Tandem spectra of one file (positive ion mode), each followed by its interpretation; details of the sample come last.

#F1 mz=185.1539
strong (>30%): 83.085 [C6H11+] 149.133 [C11H17+] 167.142 [C11H19O+]
medium (5-30%): 81.046 81.070 [C6H9+] 95.088 97.063 [C6H9O+] 97.101 [C7H13+] 98.104 107.083 110.100 111.077 117.074 121.097 138.056 167.114 168.150 185.152 [C11H21O2+ precursor]
Tentatively gamma-Undecalactone, CCCCCCCC1CCC(=O)O1 or a related isomer (C11H20O2, [M+H]+). Likely class: Lactones. Confidence 0.56. Eluted at 4.7 min.
Ranked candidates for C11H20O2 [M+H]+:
delta-Undecalactone, CCCCCCC1CCCC(=O)O1 16%
7-pentyloxepan-2-one, CCCCCC1CCCCC(=O)O1 6%
CCCCCCC1(C)CCC(=O)O1 6%
9-Methyldecano-4-lactone, CC(C)CCCCC1CCC(=O)O1 5%
gamma-Undecalactone, CCCCCCCC1CCC(=O)O1 4%
not listed 63%

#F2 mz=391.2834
strong (>30%): 355.263 [C24H35O2+] 373.273 [C24H37O3+]
medium (5-30%): 119.086 [C9H11+] 145.098 147.118 [C11H15+] 149.024 [C8H5O3+] 159.116 [C12H15+] 161.133 [C12H17+] 193.113 207.138 [C13H19O2+] 213.166 247.170 [C16H23O2+] 261.180 309.258 [C23H33+] 337.248 356.264 374.276 391.283 [C24H39O4+ precursor]
Tentatively cholic acid, CC(CCC(=O)O)C1CCC2C3C(O)CC4CC(O)CCC4(C)C3CC(O)C12C or a related isomer (C24H40O5, [M+H-H2O]+). Likely class: Steroids and steroid derivatives. Confidence 0.57. Eluted at 4.8 min.
Ranked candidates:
3beta-Hydroxy-11-oxo-5beta-cholan-24-oic Acid, CC(CCC(=O)O)C1CCC2C3CCC4CC(O)CCC4(C)C3C(=O)CC12C as [M+H]+ 6%
cholic acid, CC(CCC(=O)O)C1CCC2C3C(O)CC4CC(O)CCC4(C)C3CC(O)C12C as [M+H-H2O]+ 4%
3a,7k-chenodeoxy-cholic-acid, CC(CCC(=O)O)C1CCC2C3C(=O)CC4CC(O)CCC4(C)C3CCC12C as [M+H]+ 4%
not listed 86%

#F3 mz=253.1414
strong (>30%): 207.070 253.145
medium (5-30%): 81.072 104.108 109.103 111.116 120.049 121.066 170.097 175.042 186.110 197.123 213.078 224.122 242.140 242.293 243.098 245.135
Small ions: 111.116 C8H15+, 104.108 C5H14NO+. Eluted at 4.8 min.

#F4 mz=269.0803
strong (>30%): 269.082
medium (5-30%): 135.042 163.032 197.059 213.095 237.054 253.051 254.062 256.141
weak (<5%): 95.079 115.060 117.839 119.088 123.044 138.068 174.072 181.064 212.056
Mass differences fit CH4O to 237.054. Eluted at 4.8 min.

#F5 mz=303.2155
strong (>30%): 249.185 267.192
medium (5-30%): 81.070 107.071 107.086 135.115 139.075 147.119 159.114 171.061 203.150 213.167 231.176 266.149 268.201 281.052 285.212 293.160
Ion formula probably C16H31O5+. Eluted at 4.9 min.

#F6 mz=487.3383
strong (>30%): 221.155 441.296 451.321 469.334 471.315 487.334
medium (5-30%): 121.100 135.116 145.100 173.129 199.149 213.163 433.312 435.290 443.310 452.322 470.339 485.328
Mass differences fit 2 H2O to 451.321, C2H6O to 441.296. Candidate ion formulas, none certain: C30H47O5+ (87% of fragment height). Eluted at 4.9 min.

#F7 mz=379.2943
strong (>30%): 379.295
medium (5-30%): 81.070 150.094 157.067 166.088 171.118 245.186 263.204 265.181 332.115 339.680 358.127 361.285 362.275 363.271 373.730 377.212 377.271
Ion formula probably C22H39N2O3+. This scan alone may not settle the call. Eluted at 4.9 min.

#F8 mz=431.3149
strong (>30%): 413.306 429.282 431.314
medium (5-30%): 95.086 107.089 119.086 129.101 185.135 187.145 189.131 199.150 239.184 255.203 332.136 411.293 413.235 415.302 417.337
Mass differences fit H2O to 413.306. Small ions: 119.086 C9H11+, 95.086 C7H11+. Eluted at 4.9 min.

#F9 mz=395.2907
strong (>30%): 395.291 [C22H39N2O4+ precursor]
medium (5-30%): 87.092 [C4H11N2+] 330.238 359.269 [C22H35N2O2+] 377.280 [C22H37N2O3+] 378.284
weak (<5%): 81.071 [C6H9+] 135.080 [C9H11O+] 151.077 163.074 [C10H11O2+] 165.092 [C10H13O2+] 179.111 203.106 [C13H15O2+] 255.172 [C13H23N2O3+] 273.192 348.252 [C21H34NO3+] 360.263 375.262
Likely formula C22H38N2O4 ([M+H]+, ion C22H39N2O4+). This scan alone may not settle the call. Confidence 0.74. Eluted at 4.9 min.

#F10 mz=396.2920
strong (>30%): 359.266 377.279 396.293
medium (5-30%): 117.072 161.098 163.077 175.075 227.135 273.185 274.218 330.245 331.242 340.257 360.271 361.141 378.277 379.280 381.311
Mass differences fit 2 H2O to 360.271. Eluted at 5.0 min.

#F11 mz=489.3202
strong (>30%): 149.097 [C10H13O+] 423.287 [C28H39O3+] 441.298 [C28H41O4+] 442.304 469.296 471.308 [C29H43O5+] 487.304 489.318 [C29H45O6+ precursor]
medium (5-30%): 159.116 [C12H15+] 161.132 [C12H17+] 173.133 [C13H17+] 185.134 [C14H17+] 187.147 [C14H19+] 199.149 [C15H19+] 233.154 [C15H21O2+] 424.297 453.297 [C29H41O4+] 477.286
Ion formula probably C29H45O6+. This scan alone may not settle the call. Confidence 0.80. Eluted at 5.0 min.

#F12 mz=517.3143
strong (>30%): 221.152 [C14H21O2+] 455.314 [C29H43O4+] 481.295 [C30H41O5+] 499.305 [C30H43O6+] 517.310
medium (5-30%): 159.115 [C12H15+] 173.132 [C13H17+] 185.136 187.149 [C14H19+] 199.151 437.308 [C29H41O3+] 453.292 482.292 499.234 500.314 501.310 515.301 515.334
Ion formula probably C30H45O7+. Confidence 0.83. Eluted at 5.0 min.

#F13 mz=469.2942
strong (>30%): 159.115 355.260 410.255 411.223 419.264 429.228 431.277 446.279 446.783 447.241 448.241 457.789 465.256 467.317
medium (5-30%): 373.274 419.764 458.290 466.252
Ion formula C29H41O5+; adduct and structure open. Another ion of the same compound would help confirm this. Much of the strong signal is not assigned to this ion. Eluted at 5.0 min.

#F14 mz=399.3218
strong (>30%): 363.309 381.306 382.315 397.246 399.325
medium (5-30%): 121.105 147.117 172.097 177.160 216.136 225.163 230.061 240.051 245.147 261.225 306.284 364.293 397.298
Ion formula probably C27H43O2+. This scan alone may not settle the call. Much of the strong signal is not assigned to this ion. Eluted at 5.0 min.

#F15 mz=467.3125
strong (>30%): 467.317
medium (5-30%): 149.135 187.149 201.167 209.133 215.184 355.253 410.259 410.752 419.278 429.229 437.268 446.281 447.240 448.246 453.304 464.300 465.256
Ion formula probably C30H43O4+. This scan alone may not settle the call. Eluted at 5.0 min.

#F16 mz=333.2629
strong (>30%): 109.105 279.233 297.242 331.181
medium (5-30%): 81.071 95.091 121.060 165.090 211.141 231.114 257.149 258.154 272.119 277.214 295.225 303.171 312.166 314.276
Ion formula C18H37O5+; adduct and structure open. This scan alone may not settle the call. Much of the strong signal is not assigned to this ion. Eluted at 5.1 min.

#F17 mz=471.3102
strong (>30%): 187.147 [C14H19+] 407.296 [C28H39O2+] 425.304 [C28H41O3+] 426.307 441.300 [C28H41O4+] 453.296 [C29H41O4+] 471.310 [C29H43O5+ precursor]
medium (5-30%): 133.101 [C10H13+] 163.148 [C12H19+] 173.132 [C13H17+] 175.150 [C13H19+] 189.162 [C14H21+] 191.142 [C13H19O+] 199.146 [C15H19+] 207.178 259.168 [C17H23O2+] 442.306 454.299
Likely formula C29H42O5 ([M+H]+, ion C29H43O5+). Confidence 0.89. Eluted at 5.1 min.

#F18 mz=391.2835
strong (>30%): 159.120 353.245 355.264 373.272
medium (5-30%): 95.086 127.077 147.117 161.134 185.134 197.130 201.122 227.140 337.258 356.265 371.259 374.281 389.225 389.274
Ion formula C24H39O4+; adduct and structure open. Eluted at 5.1 min.

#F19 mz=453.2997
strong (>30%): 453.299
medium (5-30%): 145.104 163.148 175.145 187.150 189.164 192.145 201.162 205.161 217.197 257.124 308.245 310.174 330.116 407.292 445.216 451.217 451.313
Ion formula probably C29H41O4+. This scan alone may not settle the call. Much of the strong signal is not assigned to this ion. Eluted at 5.1 min.

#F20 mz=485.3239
strong (>30%): 111.082 [C7H11O+] 159.118 [C12H15+] 161.133 [C12H17+] 189.162 [C14H21+] 201.162 [C15H21+] 219.174 [C15H23O+] 439.330 467.315 [C30H43O4+] 468.318 477.287 485.331 [C30H45O5+ precursor]
medium (5-30%): 143.090 145.101 [C11H13+] 163.149 [C12H19+] 171.118 [C13H15+] 173.131 [C13H17+] 175.149 [C13H19+] 265.140
Ion formula probably C30H45O5+. Confidence 0.57. Eluted at 5.2 min.

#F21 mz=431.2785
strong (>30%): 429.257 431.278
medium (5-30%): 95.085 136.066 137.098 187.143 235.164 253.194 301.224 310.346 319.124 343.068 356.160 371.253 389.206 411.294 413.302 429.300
Unassigned. Eluted at 5.2 min.

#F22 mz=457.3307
strong (>30%): 119.084 131.085 [C10H11+] 133.100 [C10H13+] 159.117 [C12H15+] 173.131 [C13H17+] 175.146 [C13H19+] 187.144 201.164 [C15H21+] 205.161 219.137 [C14H19O2+] 221.189 [C15H25O+] 439.319 [C29H43O3+] 457.330 [C29H45O4+ precursor]
medium (5-30%): 177.163 [C13H21+] 233.192 [C16H25O+] 237.146 [C14H21O3+] 337.182 455.314
Likely formula C29H44O4 ([M+H]+, ion C29H45O4+). Confidence 0.84. Eluted at 5.2 min.
Ranked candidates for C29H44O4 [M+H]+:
30-Norhederagenin, C=C1CCC2(C(=O)O)CCC3(C)C(=CCC4C5(C)CCC(O)C(C)(CO)C5CCC43C)C2C1 27%
CC1=C2C3=CCC4C5(C)CC(O)C(O)C(C)C5CCC4(C)C3(C)CCC2(C(=O)O)CCC1C 6%
not listed 67%

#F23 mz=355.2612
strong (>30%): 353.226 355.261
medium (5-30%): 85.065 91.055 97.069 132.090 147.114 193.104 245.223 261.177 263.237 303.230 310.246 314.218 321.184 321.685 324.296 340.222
Ion formula probably C24H35O2+. This scan alone may not settle the call. Much of the strong signal is not assigned to this ion. Eluted at 5.2 min.

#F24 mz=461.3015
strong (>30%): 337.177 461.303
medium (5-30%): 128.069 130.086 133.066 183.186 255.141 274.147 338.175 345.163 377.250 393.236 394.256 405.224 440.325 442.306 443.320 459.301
Ion formula probably C29H42NaO3+. Another ion of the same compound would help confirm this. Eluted at 5.2 min.

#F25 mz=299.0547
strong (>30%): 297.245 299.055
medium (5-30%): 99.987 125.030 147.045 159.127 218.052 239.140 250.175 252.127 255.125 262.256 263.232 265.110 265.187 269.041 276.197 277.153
Ion formula probably C16H11O6+. This scan alone may not settle the call. Eluted at 5.2 min.

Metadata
Source: Mus musculus
Acquired on: maXis
Preparation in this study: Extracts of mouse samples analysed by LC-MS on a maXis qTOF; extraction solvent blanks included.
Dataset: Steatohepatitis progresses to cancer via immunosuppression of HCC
